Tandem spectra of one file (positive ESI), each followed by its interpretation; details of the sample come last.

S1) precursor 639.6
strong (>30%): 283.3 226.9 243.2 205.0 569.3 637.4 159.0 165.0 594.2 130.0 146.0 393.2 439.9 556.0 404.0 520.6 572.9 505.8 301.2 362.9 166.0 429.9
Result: Tentative composition C39H75O6+. tR 656 s.

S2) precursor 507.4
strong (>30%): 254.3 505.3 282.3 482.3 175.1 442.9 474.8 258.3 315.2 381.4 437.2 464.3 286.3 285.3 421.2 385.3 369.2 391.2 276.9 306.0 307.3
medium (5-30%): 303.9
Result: Tentative composition C30H60NaO4+. Another ion of the same compound would help confirm this. tR 563 s.

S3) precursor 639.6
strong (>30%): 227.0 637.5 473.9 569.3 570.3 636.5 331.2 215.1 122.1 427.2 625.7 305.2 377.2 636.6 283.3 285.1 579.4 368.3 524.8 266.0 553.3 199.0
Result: Tentative composition C39H75O6+. This scan alone may not settle the call. tR 665 s.

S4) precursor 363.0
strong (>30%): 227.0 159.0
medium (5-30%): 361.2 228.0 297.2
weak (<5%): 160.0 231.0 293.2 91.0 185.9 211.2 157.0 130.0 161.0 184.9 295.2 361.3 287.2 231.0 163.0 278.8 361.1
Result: Likely inorganic or metal-containing ion. Estimated probability 0.80. tR 747 s.

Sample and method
Sample origin: Cyanobacteria
Mass spectrometer: maXis
Preparation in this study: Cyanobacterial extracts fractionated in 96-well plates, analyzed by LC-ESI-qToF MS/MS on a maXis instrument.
Method: LC-ESI-qToF MS/MS, maXis
Title: Cyanobacteria
MassIVE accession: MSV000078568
